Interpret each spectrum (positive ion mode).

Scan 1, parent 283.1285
S, >50%:
74.0604 [C3H8NO+] 283.1285 [precursor]
M, 10-50%:
56.0501 [C3H6N+] 70.0655 [C4H8N+] 72.0812 [C4H10N+] 84.0445 [C4H6NO+] 84.0810 [C5H10N+] 86.0967 [C5H12N+] 109.0762 [C6H9N2+] 110.0716 120.0810 [C8H10N+] 123.0916 [C7H11N2+] 129.1023 [C6H13N2O+] 136.0758 [C8H10NO+] 165.0547 [C9H9O3+] 182.0815 [C9H12NO3+] 237.1235 [C12H17N2O3+] 239.1395 [C12H19N2O3+]
Result: Likely Thr-Tyr, CC(O)C(N)C(=O)NC(Cc1ccc(O)cc1)C(=O)O or a close isomer (C13H18N2O5, [M+H]+). Elutes at 0.5 min.
Chance of each structure for C13H18N2O5 [M+H]+: Thr-Tyr, CC(O)C(N)C(=O)NC(Cc1ccc(O)cc1)C(=O)O (72%); other (28%)

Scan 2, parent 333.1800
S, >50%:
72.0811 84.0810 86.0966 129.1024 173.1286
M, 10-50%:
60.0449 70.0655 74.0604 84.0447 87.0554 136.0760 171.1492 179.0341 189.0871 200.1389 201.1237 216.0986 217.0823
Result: Tentative formulas, best first: C18H25N2O4+, score 0.16. Small ions: 87.0554 C3H7N2O+, 86.0966 C5H12N+, 84.0810 C5H10N+, 84.0447 C4H6NO+, 74.0604 C3H8NO+, 72.0811 C4H10N+, 70.0655 C4H8N+, 60.0449 C2H6NO+. Elutes at 0.5 min.

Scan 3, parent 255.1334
S, >50%:
123.0918 [C7H11N2+] 255.1339 [precursor]
M, 10-50%:
70.0655 [C4H8N+] 72.0812 [C4H10N+] 84.0810 [C5H10N+] 86.0966 [C5H12N+] 110.0714 120.0809 [C8H10N+] 129.1024 [C6H13N2O+] 136.0758 [C8H10NO+] 139.0503 [C6H7N2O2+] 195.1131 [C10H15N2O2+] 208.0608
W, <10%:
60.0449 [C2H6NO+] 74.0603 [C3H8NO+] 84.0446 [C4H6NO+] 118.0652 [C8H8N+] 183.0845
Result: Best ion formula, uncertain: C12H19N2O4+. A better scan would help confirm this. Elutes at 0.4 min.

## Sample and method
Organism: Rattus norvegicus
Acquired on: Q Exactive
Study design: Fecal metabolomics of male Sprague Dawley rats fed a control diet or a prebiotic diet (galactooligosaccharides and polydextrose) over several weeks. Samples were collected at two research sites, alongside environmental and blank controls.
Material: feces
Project: ONR RatStudy
